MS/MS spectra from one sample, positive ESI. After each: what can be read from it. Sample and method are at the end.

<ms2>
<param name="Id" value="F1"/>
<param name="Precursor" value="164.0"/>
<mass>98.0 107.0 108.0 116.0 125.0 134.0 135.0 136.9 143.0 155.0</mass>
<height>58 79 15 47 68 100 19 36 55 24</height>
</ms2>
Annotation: Likely inorganic or metal-containing ion. Estimated probability 0.80. RT 61 s.

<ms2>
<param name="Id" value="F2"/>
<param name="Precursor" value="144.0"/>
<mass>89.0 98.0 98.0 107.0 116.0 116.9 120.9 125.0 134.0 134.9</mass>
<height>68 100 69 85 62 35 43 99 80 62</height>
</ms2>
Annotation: Likely inorganic or metal-containing ion. Estimated probability 0.80. RT 62 s.

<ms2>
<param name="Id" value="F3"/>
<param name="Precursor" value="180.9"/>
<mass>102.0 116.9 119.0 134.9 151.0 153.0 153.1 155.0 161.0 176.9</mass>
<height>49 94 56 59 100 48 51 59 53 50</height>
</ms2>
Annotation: Likely inorganic or metal-containing ion. Estimated probability 0.65. RT 63 s.

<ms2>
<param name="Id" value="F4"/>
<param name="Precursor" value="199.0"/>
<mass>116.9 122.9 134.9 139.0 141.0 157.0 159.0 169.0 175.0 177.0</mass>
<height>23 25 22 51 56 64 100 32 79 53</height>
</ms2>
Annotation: Likely inorganic or metal-containing ion. Estimated probability 0.80. RT 63 s.

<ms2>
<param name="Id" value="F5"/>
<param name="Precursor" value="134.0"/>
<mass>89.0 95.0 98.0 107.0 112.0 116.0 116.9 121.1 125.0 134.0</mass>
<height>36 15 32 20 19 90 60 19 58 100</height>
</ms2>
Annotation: Likely inorganic or metal-containing ion. Estimated probability 0.80. RT 64 s.

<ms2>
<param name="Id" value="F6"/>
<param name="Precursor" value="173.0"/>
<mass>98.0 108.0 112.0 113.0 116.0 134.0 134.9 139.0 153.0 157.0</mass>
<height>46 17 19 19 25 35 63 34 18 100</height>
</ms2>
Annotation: Likely inorganic or metal-containing ion. Estimated probability 0.65. RT 64 s.

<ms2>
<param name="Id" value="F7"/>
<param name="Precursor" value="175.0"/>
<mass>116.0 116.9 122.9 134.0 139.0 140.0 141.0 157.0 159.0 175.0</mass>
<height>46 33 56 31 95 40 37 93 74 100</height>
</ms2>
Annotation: Likely inorganic or metal-containing ion. Estimated probability 0.65. RT 67 s.

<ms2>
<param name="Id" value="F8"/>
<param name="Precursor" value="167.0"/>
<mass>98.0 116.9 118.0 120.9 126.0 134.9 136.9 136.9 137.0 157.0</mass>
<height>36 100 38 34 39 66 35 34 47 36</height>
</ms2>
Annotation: Likely inorganic or metal-containing ion. Estimated probability 0.65. RT 67 s.

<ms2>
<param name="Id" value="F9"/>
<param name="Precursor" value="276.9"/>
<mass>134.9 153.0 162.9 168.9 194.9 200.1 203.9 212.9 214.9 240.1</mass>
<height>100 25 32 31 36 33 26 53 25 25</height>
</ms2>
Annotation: Likely inorganic or metal-containing ion. Estimated probability 0.65. RT 69 s.

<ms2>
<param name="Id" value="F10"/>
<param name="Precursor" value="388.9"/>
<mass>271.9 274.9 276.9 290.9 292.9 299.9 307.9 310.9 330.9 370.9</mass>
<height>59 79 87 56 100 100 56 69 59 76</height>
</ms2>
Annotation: Likely inorganic or metal-containing ion. Estimated probability 0.65. RT 72 s.

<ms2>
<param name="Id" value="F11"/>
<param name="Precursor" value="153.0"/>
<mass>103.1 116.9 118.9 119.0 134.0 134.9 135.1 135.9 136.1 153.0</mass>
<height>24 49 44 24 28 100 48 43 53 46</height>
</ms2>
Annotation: Likely inorganic or metal-containing ion. Estimated probability 0.65. RT 73 s.

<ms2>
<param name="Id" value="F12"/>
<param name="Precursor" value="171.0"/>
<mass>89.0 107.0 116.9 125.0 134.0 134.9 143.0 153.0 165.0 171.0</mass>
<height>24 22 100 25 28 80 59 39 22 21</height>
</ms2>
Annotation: Likely inorganic or metal-containing ion. Estimated probability 0.80. RT 75 s.

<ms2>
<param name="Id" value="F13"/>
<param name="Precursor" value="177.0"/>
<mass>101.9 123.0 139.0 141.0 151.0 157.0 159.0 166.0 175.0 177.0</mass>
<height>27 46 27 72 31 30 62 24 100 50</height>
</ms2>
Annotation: Likely inorganic or metal-containing ion. Estimated probability 0.80. RT 75 s.

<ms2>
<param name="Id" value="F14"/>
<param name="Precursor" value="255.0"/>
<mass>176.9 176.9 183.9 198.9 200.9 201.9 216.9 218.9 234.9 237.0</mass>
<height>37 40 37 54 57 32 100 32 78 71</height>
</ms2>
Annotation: Likely inorganic or metal-containing ion. Estimated probability 0.65. RT 75 s.

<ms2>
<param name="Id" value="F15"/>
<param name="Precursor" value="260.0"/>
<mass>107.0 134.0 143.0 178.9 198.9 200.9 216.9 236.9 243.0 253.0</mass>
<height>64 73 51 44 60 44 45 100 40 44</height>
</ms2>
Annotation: Likely inorganic or metal-containing ion. Estimated probability 0.65. RT 75 s.

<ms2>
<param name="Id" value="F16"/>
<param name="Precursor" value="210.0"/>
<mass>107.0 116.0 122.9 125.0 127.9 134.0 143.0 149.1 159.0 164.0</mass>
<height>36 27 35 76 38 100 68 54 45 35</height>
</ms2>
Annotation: Likely inorganic or metal-containing ion. Estimated probability 0.65. RT 78 s.

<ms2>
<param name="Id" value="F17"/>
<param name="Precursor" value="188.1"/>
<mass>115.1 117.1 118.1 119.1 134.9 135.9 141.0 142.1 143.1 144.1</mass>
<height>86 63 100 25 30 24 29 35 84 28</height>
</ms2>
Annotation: The ion is C11H10NO2+. RT 88 s.

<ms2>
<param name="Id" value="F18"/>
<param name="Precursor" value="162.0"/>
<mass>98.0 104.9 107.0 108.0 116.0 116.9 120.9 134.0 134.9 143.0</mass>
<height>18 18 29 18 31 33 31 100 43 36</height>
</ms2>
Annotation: Likely inorganic or metal-containing ion. Estimated probability 0.65. RT 89 s.

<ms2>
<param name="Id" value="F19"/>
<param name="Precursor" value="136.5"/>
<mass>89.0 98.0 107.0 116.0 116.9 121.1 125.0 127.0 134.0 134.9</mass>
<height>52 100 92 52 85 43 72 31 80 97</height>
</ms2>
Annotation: Likely inorganic or metal-containing ion. A better scan would help confirm this. Estimated probability 0.78. RT 90 s.

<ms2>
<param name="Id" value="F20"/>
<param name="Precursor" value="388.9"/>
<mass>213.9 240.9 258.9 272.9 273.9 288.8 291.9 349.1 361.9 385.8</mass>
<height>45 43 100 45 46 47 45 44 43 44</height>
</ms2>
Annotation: Likely inorganic or metal-containing ion. Estimated probability 0.65. RT 93 s.

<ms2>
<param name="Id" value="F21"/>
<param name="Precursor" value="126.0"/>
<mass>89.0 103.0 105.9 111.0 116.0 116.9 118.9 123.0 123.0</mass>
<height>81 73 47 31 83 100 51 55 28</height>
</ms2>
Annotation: Likely inorganic or metal-containing ion. Estimated probability 0.65. RT 96 s.

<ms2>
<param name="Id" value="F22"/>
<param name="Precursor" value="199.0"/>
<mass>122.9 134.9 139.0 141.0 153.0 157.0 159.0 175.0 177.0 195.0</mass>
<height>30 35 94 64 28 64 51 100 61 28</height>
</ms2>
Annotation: Likely inorganic or metal-containing ion. Estimated probability 0.80. RT 96 s.

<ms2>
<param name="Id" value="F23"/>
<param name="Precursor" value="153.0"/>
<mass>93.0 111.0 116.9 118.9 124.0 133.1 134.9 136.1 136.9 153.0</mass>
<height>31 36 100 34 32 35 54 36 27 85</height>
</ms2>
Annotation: Likely inorganic or metal-containing ion. A better scan would help confirm this. Estimated probability 0.68. RT 96 s.

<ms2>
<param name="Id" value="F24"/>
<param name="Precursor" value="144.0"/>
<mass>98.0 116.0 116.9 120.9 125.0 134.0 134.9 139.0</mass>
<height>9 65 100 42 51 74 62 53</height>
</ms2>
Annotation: Likely inorganic or metal-containing ion. Estimated probability 0.80. RT 97 s.

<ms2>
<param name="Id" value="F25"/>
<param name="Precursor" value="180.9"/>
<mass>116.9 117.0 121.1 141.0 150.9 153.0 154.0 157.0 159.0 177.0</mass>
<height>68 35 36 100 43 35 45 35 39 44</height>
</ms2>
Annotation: Likely inorganic or metal-containing ion. Estimated probability 0.65. RT 98 s.

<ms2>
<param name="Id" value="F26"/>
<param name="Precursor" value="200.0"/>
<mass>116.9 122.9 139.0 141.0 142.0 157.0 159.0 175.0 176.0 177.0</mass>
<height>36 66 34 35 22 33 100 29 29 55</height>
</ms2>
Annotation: Likely inorganic or metal-containing ion. Estimated probability 0.80. RT 99 s.

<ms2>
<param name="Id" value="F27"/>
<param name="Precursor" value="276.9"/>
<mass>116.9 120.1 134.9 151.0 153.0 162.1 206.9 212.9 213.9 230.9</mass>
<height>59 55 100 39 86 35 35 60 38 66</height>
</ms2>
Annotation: Likely inorganic or metal-containing ion. Estimated probability 0.65. RT 101 s.

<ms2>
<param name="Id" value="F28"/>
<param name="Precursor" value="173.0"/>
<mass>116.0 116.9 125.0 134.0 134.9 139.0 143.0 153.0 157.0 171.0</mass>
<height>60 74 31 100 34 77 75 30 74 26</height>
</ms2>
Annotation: Likely inorganic or metal-containing ion. Estimated probability 0.65. RT 101 s.

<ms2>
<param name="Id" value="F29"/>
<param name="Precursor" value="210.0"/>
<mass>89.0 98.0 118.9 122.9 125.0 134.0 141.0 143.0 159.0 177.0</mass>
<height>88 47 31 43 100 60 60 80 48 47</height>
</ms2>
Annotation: Likely inorganic or metal-containing ion. Estimated probability 0.65. RT 103 s.

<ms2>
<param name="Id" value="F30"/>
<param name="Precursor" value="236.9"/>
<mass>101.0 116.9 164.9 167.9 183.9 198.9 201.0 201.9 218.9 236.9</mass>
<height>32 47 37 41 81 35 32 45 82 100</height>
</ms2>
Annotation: Likely inorganic or metal-containing ion. Estimated probability 0.65. RT 103 s.

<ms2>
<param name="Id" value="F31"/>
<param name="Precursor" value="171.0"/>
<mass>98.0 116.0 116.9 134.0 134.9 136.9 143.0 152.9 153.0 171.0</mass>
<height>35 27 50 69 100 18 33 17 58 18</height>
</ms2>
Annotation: Likely inorganic or metal-containing ion. Estimated probability 0.80. RT 105 s.

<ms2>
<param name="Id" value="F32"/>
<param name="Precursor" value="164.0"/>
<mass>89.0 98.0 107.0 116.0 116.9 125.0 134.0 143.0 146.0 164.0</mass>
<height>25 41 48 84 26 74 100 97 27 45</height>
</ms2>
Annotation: Likely inorganic or metal-containing ion. Estimated probability 0.80. RT 108 s.

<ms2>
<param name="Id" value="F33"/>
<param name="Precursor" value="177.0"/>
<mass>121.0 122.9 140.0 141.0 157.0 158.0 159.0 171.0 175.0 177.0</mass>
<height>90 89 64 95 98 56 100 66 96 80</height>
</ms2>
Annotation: Likely inorganic or metal-containing ion. Estimated probability 0.65. RT 109 s.

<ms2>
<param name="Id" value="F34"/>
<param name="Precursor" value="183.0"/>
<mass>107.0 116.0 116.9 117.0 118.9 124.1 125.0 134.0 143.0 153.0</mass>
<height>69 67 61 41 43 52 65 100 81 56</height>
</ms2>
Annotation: Likely inorganic or metal-containing ion. Estimated probability 0.65. RT 111 s.

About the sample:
Organism or sample type: Homo sapiens
MS platform: maXis
Material: sputum
Clinical group: cystic fibrosis
Method: maXis qTOF, positive mode
Extract: ethyl acetate then methanol
Data set: 4y longitudinal
Keywords: cystic fibrosis, sputum
